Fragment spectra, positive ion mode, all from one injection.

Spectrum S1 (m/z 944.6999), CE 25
strong (>30%): 264.2679 [C18H34N+] 602.5864 [C40H76NO2+]
medium (5-30%): 252.2680 [C17H34N+] 282.2785 [C18H36NO+] 584.5753 926.6901 [C52H96NO12+ (H2O lost)]
weak (<5%): 572.5755 586.5939
Assignment: A weak lead: Hex2Cer 40:2;O2, C52H97NO13, [M+H]+. Retention 10.8 min.

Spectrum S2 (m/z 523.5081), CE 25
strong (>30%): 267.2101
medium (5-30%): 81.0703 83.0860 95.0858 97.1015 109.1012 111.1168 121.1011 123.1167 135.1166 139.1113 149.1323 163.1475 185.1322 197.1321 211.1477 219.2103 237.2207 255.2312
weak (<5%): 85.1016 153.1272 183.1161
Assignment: Tentative composition C34H67O3+. Retention 10.8 min.

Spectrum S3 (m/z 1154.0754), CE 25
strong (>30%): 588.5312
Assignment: Tentative composition C72H142N2NaO6+. Another ion of the same compound would help confirm this. Much of the strong signal is not assigned to this ion. Retention 11.1 min.

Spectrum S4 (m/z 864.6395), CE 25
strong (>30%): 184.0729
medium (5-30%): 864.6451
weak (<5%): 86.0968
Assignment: A weak lead: PC 42:6, C50H88NO8P, [M+H]+. What was isolated is the M+2 isotope of that ion. Retention 9.9 min.

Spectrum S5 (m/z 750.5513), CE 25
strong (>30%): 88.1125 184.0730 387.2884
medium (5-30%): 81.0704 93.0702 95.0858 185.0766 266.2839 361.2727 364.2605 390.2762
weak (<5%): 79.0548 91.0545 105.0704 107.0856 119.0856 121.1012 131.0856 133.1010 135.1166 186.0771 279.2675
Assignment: Fragments with one fitting formula: 95.0858 C7H11+, 93.0702 C7H9+, 88.1125 C5H14N+, 81.0704 C6H9+. Retention 10.1 min.

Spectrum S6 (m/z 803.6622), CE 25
strong (>30%): 184.0731 [C5H15NO4P+]
weak (<5%): 86.0969 124.9999
Assignment: Tentative composition C45H92N2O7P+. Class: Glycerophospholipids. Retention 11.0 min.

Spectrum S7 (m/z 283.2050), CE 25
strong (>30%): 283.2049 [C20H27O+ (precursor)]
medium (5-30%): 93.0701 [C7H9+] 119.0858 [C9H11+] 213.1269 [C15H17O+ (C5H10 lost)] 265.1940
weak (<5%): 81.0705 [C6H9+] 89.0601 95.0856 [C7H11+] 109.1010 [C8H13+] 121.1015 [C9H13+] 145.1011 [C11H13+] 147.1167 [C11H15+] 161.0958 [C11H13O+] 171.1169 [C13H15+] 173.1324 [C13H17+] 185.1323 [C14H17+ (C6H10O lost)] 209.1323 [C16H17+ (C4H10O lost)] 211.1472 225.1637 [C17H21+ (C3H6O lost)] 227.1428 [C16H19O+ (C4H8 lost)] 241.1941 255.2098
Assignment: The ion is C20H27O+. Retention 10.7 min.
Possible structures (probability): CC1=CC(=O)CC(C)=CCC(=O)C(C)=CC2C(CC1)C2(C)C as [M+H-H2O]+, p=7% | 3,4-didehydroretinal, CC(C=CC=C(C)C=CC1=C(C)C=CCC1(C)C)=CC=O as [M+H]+, p=5% | 4-hydroxyretinal, CC(C=CC=C(C)C=CC1=C(C)C(O)CCC1(C)C)=CC=O as [M+H-H2O]+, p=5% | CC1=CC(=O)C(O)C(C)=CC(CO)C(C)CC2C=C(C)C2CC1 as [M+H-2H2O]+, p=5% | not listed, p=78%

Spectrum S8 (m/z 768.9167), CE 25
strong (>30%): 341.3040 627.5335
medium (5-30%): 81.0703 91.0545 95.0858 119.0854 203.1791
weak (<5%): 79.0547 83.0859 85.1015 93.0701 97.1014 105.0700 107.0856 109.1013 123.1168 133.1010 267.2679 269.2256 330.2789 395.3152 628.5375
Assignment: Fragments with one fitting formula: 119.0854 C9H11+, 95.0858 C7H11+, 91.0545 C7H7+, 81.0703 C6H9+. The spectrum may be mixed. Retention 10.2 min.

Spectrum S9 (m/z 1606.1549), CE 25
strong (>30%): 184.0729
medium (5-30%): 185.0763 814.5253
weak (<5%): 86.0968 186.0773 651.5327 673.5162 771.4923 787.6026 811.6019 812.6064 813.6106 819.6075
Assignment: A weak lead: PC O-38:6, C46H82NO7P, [2M+Na]+. Another ion of the same compound would help confirm this. Retention 9.9 min.

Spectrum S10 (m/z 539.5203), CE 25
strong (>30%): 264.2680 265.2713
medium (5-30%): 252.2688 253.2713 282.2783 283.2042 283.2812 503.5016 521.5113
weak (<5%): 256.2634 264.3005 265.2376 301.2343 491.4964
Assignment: The ion is C34H68NO3+. What was isolated is the M+1 isotope of that ion. Retention 10.0 min.

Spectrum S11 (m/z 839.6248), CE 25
strong (>30%): 184.0730 [C5H15NO4P+]
medium (5-30%): 86.0968 [C5H12N+] 185.0764 186.0774 839.6254 [C47H88N2O8P+ (precursor)]
weak (<5%): 124.9997 187.0807
Assignment: Tentative composition C47H88N2O8P+. Another ion of the same compound would help confirm this. Retention 9.9 min.

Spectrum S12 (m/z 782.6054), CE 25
strong (>30%): 184.0729 [C5H15NO4P+]
weak (<5%): 86.0968 124.9998
Assignment: Tentative composition C45H85NO7P+. The spectrum may be mixed. Retention 9.9 min.

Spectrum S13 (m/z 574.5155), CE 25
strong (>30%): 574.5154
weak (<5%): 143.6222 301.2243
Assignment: The ion is C35H69NNaO3+. Another ion of the same compound would help confirm this. Retention 10.5 min.

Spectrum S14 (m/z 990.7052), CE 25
strong (>30%): 197.0805 [C10H13O4+]
medium (5-30%): 81.0704 [C6H9+] 95.0858 [C7H11+]
weak (<5%): 107.0857 109.1014 [C8H13+] 121.1012 123.1169 135.1167 149.1322 151.0751 163.1479 169.0858
Assignment: Tentative composition C60H96NO10+. Retention 10.9 min.
Possible structures for C60H92O10 [M+NH4]+ (probability): COc1c(O)c(C)c(CC=C(C)CCC=C(C)CCC=C(C)CCC=C(C)CCC=C(C)CCC=C(C)CCC=C(C)CCC=C(C)CCC=C(C)C)c(OC2OC(C(=O)O)C(O)C(O)C2O)c1OC (in silico), p=14% | COc1c(O)c(CC=C(C)CCC=C(C)CCC=C(C)CCC=C(C)CCC=C(C)CCC=C(C)CCC=C(C)CCC=C(C)CCC=C(C)C)c(C)c(OC2OC(C(=O)O)C(O)C(O)C2O)c1OC (in silico), p=3% | not listed, p=83%

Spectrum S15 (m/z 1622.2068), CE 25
strong (>30%): 184.0728
medium (5-30%): 786.5988 836.6140
weak (<5%): 86.0967 [C5H12N+] 810.5986 812.6139 1622.2075 [C90H172N2NaO16P2+ (precursor)]
Assignment: Tentative composition C90H172N2NaO16P2+. Retention 10.2 min.

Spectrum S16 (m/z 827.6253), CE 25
strong (>30%): 184.0731 [C5H15NO4P+] 185.0765
medium (5-30%): 186.0774 [C8H12NO4+] 827.6252 [C46H88N2O8P+ (precursor)]
weak (<5%): 86.0969 [C5H12N+] 124.9997 187.0809
Assignment: Tentative composition C46H88N2O8P+. Retention 10.4 min.

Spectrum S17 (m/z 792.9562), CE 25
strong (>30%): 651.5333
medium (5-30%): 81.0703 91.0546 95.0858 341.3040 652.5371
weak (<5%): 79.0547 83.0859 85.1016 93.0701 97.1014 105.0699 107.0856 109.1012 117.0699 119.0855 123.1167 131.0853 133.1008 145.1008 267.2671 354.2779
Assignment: Fragments with one fitting formula: 95.0858 C7H11+, 91.0546 C7H7+, 81.0703 C6H9+. The spectrum may be mixed. Retention 9.9 min.

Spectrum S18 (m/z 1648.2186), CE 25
strong (>30%): 184.0727 [C5H15NO4P+]
medium (5-30%): 812.6139 836.6135
weak (<5%): 86.0967 [C5H12N+] 1648.2224 [C94H173N2O16P2+ (precursor)]
Assignment: Tentative composition C94H173N2O16P2+. Retention 10.3 min.

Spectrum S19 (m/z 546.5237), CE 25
strong (>30%): 262.2522 [C18H32N+]
medium (5-30%): 250.2523 [C17H32N+] 264.2679 [C18H34N+] 280.2627 [C18H34NO+] 546.5228 [C36H68NO2+ (precursor)]
weak (<5%): 282.2782 284.2943 528.5129
Assignment: A weak lead: Cer 36:2;O2, C36H69NO3, [M+H-H2O]+. Retention 10.0 min.

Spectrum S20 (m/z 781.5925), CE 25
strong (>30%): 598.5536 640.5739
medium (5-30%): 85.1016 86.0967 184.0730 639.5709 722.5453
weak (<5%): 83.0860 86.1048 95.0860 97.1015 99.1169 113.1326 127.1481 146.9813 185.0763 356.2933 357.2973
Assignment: Tentative composition C45H83NO7P+. What was isolated is the M+1 isotope of that ion. Retention 10.9 min.

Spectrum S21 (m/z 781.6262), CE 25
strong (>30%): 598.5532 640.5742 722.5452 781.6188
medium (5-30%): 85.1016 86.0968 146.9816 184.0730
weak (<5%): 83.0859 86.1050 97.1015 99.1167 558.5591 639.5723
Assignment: Fragments with one fitting formula: 86.0968 C5H12N+, 85.1016 C6H13+. Retention 10.8 min.

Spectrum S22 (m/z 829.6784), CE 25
strong (>30%): 184.0730 [C5H15NO4P+]
medium (5-30%): 86.0968 [C5H12N+] 197.0803 [C10H13O4+] 646.4872
weak (<5%): 124.9996 770.4859
Assignment: Tentative composition C47H94N2O7P+. Retention 11.0 min.

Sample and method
Source: Mus musculus
Mass spectrometer: Thermo Q Exactive Plus Orbitrap
Run details: material: liver; genotype: wild type; method: positive mode, reversed phase C18; time: 3 h NAC; treatment: 24 h fasting then N-acetylcysteine; chromatography: Reversed phase; ACQUITY UPLC CSH C18 (100 x 2.1mm,1.7um)
Dataset: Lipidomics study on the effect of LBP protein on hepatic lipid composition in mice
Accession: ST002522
